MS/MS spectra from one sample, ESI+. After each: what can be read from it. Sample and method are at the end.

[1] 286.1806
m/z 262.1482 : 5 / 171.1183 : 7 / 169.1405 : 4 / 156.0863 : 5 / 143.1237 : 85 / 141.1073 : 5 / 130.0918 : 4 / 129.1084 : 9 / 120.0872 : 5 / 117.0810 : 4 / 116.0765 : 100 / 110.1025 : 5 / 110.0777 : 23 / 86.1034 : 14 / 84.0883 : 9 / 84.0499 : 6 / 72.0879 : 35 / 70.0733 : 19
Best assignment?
Ion C13H24N3O4+, likely [M+H]+ of C13H23N3O4; structure open. Some main peaks are unassigned, so the spectrum may be mixed. Observed at 79 s.

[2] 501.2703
m/z 499.2049 : 13 / 317.1492 : 26 <C12H21N4O6+> / 300.1228 : 16 / 299.1783 : 15 <C18H23N2O2+> / 299.1384 : 10 <C12H19N4O5+> / 283.0965 : 36 / 244.0981 : 12 <C14H14NO3+> / 241.0860 : 18 / 217.0862 : 9 <C13H13O3+> / 204.1103 : 11 / 203.1081 : 100 <C13H15O2+> / 195.0804 : 11 <C14H11O+> / 185.1338 : 29 <C14H17+> / 157.1394 : 74 / 147.0813 : 17 <C10H11O+> / 133.0671 : 16 / 87.0617 : 9 / 86.1027 : 25
What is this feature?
Best ion formula, uncertain: C21H37N6O8+. This spectrum alone may not be enough to confirm it. (p = 0.61). Observed at 91 s.

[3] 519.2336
m/z 277.1063 : 16 / 260.0979 : 9 / 259.0975 : 64 / 244.1385 : 7 / 243.1388 : 34 <C16H19O2+> / 242.0907 : 11 / 241.0845 : 34 / 225.1279 : 16 <C16H17O+> / 216.1470 : 17 / 215.1439 : 100 <C15H19O+> / 197.1341 : 45 <C15H17+> / 188.0753 : 9 / 148.0659 : 24 / 130.0564 : 22 / 129.1083 : 10 / 102.0610 : 30 / 86.1030 : 17 / 84.0515 : 16
What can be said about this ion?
Ion C21H35N4O11+, likely [M+H]+ of C21H34N4O11; structure open. Class: Polypeptides. A better scan would help confirm this. (p = 0.90). Observed at 94 s.
Chance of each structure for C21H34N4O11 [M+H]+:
- 12% CC(C)CC(NC(=O)C(N)CCC(=O)O)C(=O)NC(CCC(=O)O)C(=O)NC(CCC(=O)O)C(=O)O (in silico)
- 88% other

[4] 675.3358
m/z 675.3362 : 100 <C27H47N8O12+ precursor> / 659.3132 : 2 / 658.3113 : 10 <C27H44N7O12+> / 547.2949 : 3 / 546.2953 : 5 / 529.2744 : 2 <C21H37N8O8+> / 528.2832 : 3 / 500.2891 : 3 / 344.1864 : 2 / 332.1497 : 2 / 269.1310 : 4 / 244.1365 : 3 / 243.1388 : 2 / 241.1347 : 8 / 229.1257 : 1 / 227.1086 : 3 / 203.1075 : 2 <C13H15O2+> / 157.1152 : 2
What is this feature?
Ion C27H47N8O12+, likely [M+H]+ of C27H46N8O12; structure open. (p = 0.84). Observed at 126 s.
Chance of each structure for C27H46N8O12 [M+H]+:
- 16% CC(C)CC(NC(=O)C(CCC(=O)O)NC(=O)C(N)CCCN=C(N)N)C(=O)NC(CCC(=O)O)C(=O)NC(CCC(=O)O)C(=O)O
- 5% CCC(C)C(NC(=O)C(CCC(=O)O)NC(=O)C(N)CCCNC(=N)N)C(=O)NC(CCC(=O)O)C(=O)NC(CCC(=O)O)C(=O)O (in silico)
- 79% other

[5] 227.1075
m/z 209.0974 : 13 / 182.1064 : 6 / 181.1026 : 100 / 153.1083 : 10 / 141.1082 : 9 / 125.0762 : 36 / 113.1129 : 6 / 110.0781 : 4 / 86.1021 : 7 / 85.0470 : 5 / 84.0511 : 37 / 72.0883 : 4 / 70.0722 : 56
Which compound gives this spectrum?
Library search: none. No formula scored well. Losses from the precursor: H2O to 209.0974, CH2O2 to 181.1026. Observed at 90 s.

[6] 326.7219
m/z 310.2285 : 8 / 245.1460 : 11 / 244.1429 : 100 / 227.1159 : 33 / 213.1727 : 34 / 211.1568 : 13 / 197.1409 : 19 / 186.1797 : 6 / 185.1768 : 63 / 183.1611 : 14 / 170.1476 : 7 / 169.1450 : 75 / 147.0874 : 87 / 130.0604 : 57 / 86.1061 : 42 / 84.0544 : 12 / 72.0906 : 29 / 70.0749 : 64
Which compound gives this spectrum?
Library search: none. No formula scored well. By mass alone: 84.0544 C3H6N3+. Observed at 184 s.

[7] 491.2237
m/z 427.2241 : 5 / 263.0760 : 14 / 246.0500 : 7 <C11H8N3O4+> / 230.1641 : 13 / 229.1606 : 100 / 221.0656 : 4 / 199.0780 : 6 <C10H15O2S+> / 183.1548 : 9 / 183.0538 : 7 / 182.0513 : 65 / 181.0675 : 5 <C10H13OS+> / 171.0829 : 22 / 164.0403 : 5 / 154.0560 : 6 / 136.0468 : 5 / 129.1095 : 4 / 101.0296 : 6 / 70.0726 : 9
Best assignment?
Ion C20H35N4O8S+, likely [M+H]+ of C20H34N4O8S; structure open. A better scan would help confirm this. (p = 0.70). Observed at 139 s.

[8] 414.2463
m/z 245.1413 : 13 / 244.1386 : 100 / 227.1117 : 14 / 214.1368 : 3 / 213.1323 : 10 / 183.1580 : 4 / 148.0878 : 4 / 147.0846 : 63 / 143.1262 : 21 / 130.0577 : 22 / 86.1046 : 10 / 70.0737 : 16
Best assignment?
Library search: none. Formula candidates: C25H36NO2S+ (score 0.10, explains 58%). Observed at 158 s.

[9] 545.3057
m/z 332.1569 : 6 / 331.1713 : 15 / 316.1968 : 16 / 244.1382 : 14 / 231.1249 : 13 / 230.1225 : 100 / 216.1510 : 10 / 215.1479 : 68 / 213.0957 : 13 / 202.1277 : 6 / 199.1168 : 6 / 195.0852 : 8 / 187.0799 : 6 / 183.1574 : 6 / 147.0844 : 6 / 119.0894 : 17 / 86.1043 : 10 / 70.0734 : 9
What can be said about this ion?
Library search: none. Formula candidates: C30H45N2O5S+ (score 0.19, explains 85%). Observed at 158 s.

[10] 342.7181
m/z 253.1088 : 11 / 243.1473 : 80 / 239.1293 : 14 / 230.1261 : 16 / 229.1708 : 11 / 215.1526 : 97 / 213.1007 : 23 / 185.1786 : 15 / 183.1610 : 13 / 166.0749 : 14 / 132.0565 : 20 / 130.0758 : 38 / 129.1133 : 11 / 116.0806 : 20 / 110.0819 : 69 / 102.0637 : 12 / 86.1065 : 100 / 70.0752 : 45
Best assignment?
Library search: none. No formula scored well. By mass alone: 116.0806 C4H10N3O+. Observed at 195 s.

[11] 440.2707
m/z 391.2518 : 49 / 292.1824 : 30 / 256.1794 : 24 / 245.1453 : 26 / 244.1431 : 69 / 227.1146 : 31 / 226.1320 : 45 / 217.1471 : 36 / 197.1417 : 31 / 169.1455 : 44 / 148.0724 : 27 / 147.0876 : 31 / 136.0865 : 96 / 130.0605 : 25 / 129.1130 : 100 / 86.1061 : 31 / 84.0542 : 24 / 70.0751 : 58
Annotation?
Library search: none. No formula scored well. By mass alone: 84.0542 C3H6N3+. Observed at 187 s.

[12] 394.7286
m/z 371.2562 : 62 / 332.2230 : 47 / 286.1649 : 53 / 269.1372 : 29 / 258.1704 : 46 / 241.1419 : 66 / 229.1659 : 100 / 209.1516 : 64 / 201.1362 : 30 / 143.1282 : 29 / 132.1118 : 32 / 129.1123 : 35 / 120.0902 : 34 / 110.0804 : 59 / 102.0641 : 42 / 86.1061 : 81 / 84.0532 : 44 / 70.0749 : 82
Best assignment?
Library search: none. No formula scored well. By mass alone: 132.1118 C5H14N3O+, 129.1123 C5H13N4+. Observed at 179 s.

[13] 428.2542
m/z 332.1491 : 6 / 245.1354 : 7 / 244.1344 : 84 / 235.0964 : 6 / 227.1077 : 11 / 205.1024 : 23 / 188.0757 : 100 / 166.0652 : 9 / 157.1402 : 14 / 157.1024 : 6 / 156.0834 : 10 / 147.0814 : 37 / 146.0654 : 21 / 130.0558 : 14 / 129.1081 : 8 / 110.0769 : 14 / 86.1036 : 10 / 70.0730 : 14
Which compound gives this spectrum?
Ion formula C19H34N5O6+; adduct and structure open. A better scan would help confirm this. Observed at 88 s.

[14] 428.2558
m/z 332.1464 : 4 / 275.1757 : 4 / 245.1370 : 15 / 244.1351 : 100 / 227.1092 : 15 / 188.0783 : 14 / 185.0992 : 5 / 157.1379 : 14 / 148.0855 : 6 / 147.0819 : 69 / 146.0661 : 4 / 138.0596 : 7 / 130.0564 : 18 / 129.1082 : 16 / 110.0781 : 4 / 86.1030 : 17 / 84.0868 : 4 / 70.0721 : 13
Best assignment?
Best ion formula, uncertain: C19H34N5O6+. Some main peaks are unassigned, so the spectrum may be mixed. Observed at 120 s.

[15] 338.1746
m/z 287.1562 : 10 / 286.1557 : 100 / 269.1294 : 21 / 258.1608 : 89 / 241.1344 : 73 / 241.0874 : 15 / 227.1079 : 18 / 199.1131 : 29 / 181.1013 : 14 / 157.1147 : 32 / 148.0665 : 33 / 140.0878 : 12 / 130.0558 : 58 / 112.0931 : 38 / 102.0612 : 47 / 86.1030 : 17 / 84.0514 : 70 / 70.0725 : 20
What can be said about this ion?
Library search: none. Formula candidates: C14H29NO6P+ (score 0.24, explains 67%). Observed at 128 s.

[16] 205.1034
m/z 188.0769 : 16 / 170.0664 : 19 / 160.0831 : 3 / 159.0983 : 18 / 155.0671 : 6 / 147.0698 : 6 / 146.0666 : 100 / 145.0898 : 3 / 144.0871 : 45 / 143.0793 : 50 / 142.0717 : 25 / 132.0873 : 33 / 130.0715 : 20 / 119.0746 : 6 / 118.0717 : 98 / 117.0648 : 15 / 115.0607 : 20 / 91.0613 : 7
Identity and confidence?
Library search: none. No formula scored well. Losses from the precursor: NH3 to 188.0769, H2O + NH3 to 170.0664, CH2O2 to 159.0983, C2H5NO2 to 130.0715. Observed at 139 s.

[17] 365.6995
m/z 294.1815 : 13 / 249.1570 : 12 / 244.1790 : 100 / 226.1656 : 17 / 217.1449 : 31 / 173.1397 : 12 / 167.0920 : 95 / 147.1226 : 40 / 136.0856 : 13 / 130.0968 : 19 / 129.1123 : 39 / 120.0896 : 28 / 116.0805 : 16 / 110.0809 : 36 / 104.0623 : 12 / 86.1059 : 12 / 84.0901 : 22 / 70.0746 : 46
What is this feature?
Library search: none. No formula scored well. By mass alone: 129.1123 C5H13N4+, 116.0805 C4H10N3O+. Observed at 181 s.

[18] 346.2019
m/z 234.1494 : 8 <C14H20NO2+> / 229.1227 : 18 / 202.1309 : 8 / 201.1287 : 100 <C14H17O+> / 199.1134 : 23 <C14H15O+> / 184.1209 : 7 / 183.1180 : 92 <C14H15+> / 156.1077 : 24 / 147.1177 : 8 <C11H15+> / 138.0980 : 20 / 130.0916 : 8 / 129.1086 : 10 / 118.0910 : 10 / 102.0610 : 33 / 86.1028 : 10 / 84.0516 : 22 / 72.0880 : 28 / 70.0722 : 21
What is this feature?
Best ion formula, uncertain: C15H28N3O6+. This spectrum alone may not be enough to confirm it. (p = 0.72). Observed at 127 s.
Chance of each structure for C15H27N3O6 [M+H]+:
- 24% Leu-Val-Asp, CC(C)CC(N)C(=O)NC(C(=O)NC(CC(=O)O)C(=O)O)C(C)C
- 6% Ile-Val-Asp, CCC(C)C(N)C(=O)NC(C(=O)NC(CC(=O)O)C(=O)O)C(C)C
- 70% other

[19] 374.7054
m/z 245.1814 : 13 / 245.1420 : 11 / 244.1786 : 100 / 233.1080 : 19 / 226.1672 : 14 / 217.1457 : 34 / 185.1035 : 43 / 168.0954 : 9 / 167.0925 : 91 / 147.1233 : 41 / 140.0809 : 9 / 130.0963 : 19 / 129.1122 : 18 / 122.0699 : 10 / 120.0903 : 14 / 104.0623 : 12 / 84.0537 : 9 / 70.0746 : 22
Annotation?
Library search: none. No formula scored well. By mass alone: 147.1233 C5H15N4O+, 130.0963 C5H12N3O+, 129.1122 C5H13N4+. Observed at 180 s.

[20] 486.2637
m/z 355.1684 : 4 / 246.1229 : 13 / 245.1200 : 100 / 242.1566 : 9 <C16H20NO+> / 229.1614 : 7 <C16H21O+> / 225.1306 : 6 / 209.1001 : 3 / 208.1039 : 7 <C5H14N5O4+> / 182.0520 : 5 / 181.1038 : 4 / 148.0673 : 5 / 131.1245 : 24 / 86.1034 : 17 / 70.0729 : 8
Identity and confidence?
Best ion formula, uncertain: C21H36N5O8+. (p = 0.54). Observed at 145 s.

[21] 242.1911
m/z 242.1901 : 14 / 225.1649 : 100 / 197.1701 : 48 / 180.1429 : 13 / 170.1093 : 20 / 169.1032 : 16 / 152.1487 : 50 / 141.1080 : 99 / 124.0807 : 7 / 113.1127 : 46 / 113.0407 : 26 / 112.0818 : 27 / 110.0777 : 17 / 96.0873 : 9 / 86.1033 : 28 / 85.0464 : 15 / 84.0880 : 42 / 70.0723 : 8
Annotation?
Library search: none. No formula scored well. Losses from the precursor: NH3 to 225.1649, CH3NO to 197.1701. Observed at 81 s.

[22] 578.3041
m/z 514.3047 : 24 / 377.2073 : 8 / 376.2043 : 34 / 358.1931 : 10 <C11H28N5O8+> / 350.1517 : 23 <C8H24N5O10+> / 332.1407 : 26 <C8H22N5O9+> / 314.1841 : 13 / 312.2045 : 21 / 268.1414 : 15 / 267.1456 : 9 / 259.0866 : 16 / 230.1690 : 15 / 229.1657 : 100 <C10H21N4O2+> / 217.1291 : 10 <C8H17N4O3+> / 203.1130 : 15 <C7H15N4O3+> / 185.1023 : 26 <C7H13N4O2+> / 175.1177 : 11 <C6H15N4O2+> / 120.0568 : 11 <C6H6N3+>
What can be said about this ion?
Best ion formula, uncertain: C24H44N5O11+. Another ion of the same compound would help confirm this. (p = 0.75). Observed at 168 s.

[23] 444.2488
m/z 245.1357 : 13 / 244.1338 : 100 <C15H18NO2+> / 230.1188 : 38 <C14H16NO2+> / 227.1081 : 20 <C15H15O2+> / 215.1438 : 8 <C15H19O+> / 213.0889 : 7 <C9H13N2O4+> / 201.1287 : 6 <C14H17O+> / 185.1693 : 8 / 173.1337 : 27 <C13H17+> / 147.0829 : 47 / 130.0925 : 6 / 130.0566 : 17 / 129.1077 : 9 / 116.0763 : 8 / 86.1034 : 17 / 84.0882 : 7 / 84.0508 : 8 / 70.0729 : 12
Identity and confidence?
Best ion formula, uncertain: C19H34N5O7+. This spectrum alone may not be enough to confirm it. (p = 0.53). Observed at 86 s.

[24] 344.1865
m/z 344.1850 : 8 <C15H26N3O6+ precursor> / 247.1346 : 7 / 230.1252 : 5 / 229.1232 : 61 / 227.1079 : 30 / 211.1131 : 7 / 201.1287 : 19 <C14H17O+> / 200.1152 : 6 / 199.1127 : 100 <C14H15O+> / 184.1199 : 5 / 183.1185 : 71 <C14H15+> / 156.1072 : 7 / 138.0966 : 6 / 118.0922 : 20 / 102.0611 : 15 / 84.0510 : 13 / 72.0880 : 13 / 70.0724 : 76
What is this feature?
Best ion formula, uncertain: C15H26N3O6+. This spectrum alone may not be enough to confirm it. (p = 0.77). Observed at 113 s.
Chance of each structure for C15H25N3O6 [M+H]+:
- 45% Val-Glu-Pro, CC(C)C(N)C(=O)NC(CCC(=O)O)C(=O)N1CCCC1C(=O)O
- 5% Glu-Val-Pro, CC(C)C(NC(=O)C(N)CCC(=O)O)C(=O)N1CCCC1C(=O)O
- 50% other

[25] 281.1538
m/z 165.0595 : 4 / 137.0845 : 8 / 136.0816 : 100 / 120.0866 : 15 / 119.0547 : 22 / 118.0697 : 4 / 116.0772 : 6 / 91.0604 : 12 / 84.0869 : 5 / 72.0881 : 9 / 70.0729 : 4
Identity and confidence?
Ion C14H21N2O4+, likely [M+H]+ of C14H20N2O4; structure open. Some main peaks are unassigned, so the spectrum may be mixed. Observed at 80 s.

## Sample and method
Sample origin: Staphylococcus aureus
Instrument: maXis
Preparation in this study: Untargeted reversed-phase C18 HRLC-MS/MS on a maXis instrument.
Medium: RPMI
Method: RP-C18 untargeted LC-MS/MS, maXis
Title: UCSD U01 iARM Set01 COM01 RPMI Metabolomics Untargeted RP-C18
